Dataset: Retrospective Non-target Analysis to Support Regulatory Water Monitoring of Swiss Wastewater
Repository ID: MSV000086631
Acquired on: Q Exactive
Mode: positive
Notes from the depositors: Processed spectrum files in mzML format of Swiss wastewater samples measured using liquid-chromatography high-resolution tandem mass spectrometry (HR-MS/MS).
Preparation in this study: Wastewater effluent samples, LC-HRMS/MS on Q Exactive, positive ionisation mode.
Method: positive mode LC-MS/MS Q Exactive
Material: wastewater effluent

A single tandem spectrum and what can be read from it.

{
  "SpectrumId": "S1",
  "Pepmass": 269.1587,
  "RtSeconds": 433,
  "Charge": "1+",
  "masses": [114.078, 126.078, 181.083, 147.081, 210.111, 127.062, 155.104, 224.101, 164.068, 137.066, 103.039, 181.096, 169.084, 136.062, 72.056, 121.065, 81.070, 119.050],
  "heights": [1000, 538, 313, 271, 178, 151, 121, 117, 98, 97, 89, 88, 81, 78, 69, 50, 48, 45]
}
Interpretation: Mass differences fit C2H7N to 224.101. Small ions: 121.065 C8H9O+, 72.056 C2H6N3+.
